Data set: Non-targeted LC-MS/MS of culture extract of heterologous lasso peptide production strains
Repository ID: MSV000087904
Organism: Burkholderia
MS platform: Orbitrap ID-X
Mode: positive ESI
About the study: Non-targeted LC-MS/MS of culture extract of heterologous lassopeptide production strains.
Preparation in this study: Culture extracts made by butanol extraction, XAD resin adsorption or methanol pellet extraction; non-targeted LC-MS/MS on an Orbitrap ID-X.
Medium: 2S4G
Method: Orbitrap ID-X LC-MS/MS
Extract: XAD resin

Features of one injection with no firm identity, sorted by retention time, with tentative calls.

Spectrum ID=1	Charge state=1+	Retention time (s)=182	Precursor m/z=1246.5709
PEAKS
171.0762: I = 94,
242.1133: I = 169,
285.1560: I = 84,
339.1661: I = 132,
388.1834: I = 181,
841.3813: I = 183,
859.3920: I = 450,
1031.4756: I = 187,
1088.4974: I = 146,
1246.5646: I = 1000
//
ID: By mass alone: 171.0762 C7H11N2O3+.

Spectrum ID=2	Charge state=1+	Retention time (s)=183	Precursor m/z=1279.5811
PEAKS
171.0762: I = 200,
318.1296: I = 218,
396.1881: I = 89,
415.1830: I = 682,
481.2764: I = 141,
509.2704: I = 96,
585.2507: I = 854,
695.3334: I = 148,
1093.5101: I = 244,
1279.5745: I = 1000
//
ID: By mass alone: 171.0762 C7H11N2O3+.

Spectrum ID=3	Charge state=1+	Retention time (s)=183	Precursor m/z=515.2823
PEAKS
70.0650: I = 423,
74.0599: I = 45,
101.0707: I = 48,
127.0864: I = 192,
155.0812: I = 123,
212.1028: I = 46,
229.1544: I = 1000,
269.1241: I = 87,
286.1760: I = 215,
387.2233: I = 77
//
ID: C22H39N6O8+; most likely C22H38N6O8 as [M+H]+. No structure assigned. (p = 0.76).
Peak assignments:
387.2233 C17H31N4O6+
286.1760 C13H24N3O4+
229.1544 C11H21N2O3+
212.1028 C9H14N3O3+
101.0707 C4H9N2O+
74.0599 C3H8NO+
70.0650 C4H8N+

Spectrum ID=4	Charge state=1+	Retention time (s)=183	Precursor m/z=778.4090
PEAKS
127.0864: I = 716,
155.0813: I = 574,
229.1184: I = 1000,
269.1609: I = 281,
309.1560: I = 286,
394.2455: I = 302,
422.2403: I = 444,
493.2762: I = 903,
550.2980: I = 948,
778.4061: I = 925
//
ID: C35H56N9O11+; most likely C35H55N9O11 as [M+H]+. No structure assigned. Class: Polypeptides. This scan alone may not settle the call. (p = 0.73).
Peak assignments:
778.4061 precursor
269.1609 C12H21N4O3+
229.1184 C10H17N2O4+

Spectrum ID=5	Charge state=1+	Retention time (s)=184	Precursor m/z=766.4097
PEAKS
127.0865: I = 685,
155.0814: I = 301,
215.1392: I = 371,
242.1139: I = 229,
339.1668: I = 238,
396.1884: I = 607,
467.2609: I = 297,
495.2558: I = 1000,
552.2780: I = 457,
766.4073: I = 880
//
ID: Unassigned.

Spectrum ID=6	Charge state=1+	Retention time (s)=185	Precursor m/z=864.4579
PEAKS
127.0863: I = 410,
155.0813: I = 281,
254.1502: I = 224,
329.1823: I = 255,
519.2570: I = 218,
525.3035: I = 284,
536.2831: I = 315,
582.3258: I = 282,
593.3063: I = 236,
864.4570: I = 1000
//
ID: Not annotated.

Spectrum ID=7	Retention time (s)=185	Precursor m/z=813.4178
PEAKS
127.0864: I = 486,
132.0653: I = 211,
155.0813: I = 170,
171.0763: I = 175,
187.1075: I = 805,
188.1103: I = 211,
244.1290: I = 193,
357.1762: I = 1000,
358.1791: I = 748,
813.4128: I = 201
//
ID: By mass alone: 171.0763 C7H11N2O3+, 132.0653 C5H10NO3+.

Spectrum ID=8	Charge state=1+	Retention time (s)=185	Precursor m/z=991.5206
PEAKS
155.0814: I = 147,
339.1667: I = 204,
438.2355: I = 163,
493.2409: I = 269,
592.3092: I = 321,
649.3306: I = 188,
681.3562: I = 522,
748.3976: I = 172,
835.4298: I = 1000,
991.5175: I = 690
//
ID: Ion formula probably C44H71N12O14+. (p = 0.52)

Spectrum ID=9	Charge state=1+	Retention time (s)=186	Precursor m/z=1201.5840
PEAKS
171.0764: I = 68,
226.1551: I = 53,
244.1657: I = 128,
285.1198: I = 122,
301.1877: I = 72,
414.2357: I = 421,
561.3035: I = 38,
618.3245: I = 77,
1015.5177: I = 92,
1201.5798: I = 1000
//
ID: By mass alone: 171.0764 C7H11N2O3+.

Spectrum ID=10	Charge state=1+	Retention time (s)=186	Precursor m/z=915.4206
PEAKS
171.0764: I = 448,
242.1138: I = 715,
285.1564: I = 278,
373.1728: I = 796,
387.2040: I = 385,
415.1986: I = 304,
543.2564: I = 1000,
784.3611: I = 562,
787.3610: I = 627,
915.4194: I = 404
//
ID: By mass alone: 171.0764 C7H11N2O3+.

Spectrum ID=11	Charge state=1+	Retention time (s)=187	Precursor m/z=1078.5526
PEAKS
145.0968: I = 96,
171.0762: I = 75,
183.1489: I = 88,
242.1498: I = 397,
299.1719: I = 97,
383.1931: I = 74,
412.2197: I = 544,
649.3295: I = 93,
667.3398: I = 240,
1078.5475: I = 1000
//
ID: By mass alone: 171.0762 C7H11N2O3+, 145.0968 C6H13N2O2+.

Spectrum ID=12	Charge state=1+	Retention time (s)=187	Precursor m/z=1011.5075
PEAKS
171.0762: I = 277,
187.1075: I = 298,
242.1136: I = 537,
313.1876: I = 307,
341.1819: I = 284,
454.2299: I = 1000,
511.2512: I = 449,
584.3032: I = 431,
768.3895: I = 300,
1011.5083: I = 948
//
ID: By mass alone: 171.0762 C7H11N2O3+.

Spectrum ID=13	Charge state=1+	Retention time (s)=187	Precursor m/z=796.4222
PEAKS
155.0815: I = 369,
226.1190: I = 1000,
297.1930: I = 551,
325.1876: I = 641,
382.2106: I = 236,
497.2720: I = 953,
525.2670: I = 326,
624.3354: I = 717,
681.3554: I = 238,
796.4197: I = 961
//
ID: Unassigned.

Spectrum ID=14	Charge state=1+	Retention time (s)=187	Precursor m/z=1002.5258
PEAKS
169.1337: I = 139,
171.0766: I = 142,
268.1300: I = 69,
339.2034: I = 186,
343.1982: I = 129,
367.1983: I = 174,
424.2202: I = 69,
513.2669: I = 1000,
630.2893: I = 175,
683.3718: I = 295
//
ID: By mass alone: 171.0766 C7H11N2O3+, 169.1337 C9H17N2O+.

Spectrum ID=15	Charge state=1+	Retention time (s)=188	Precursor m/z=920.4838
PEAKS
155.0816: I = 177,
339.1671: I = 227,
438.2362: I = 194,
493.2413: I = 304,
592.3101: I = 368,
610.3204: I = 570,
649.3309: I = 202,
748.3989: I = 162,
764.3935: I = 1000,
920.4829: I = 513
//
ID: Unassigned.
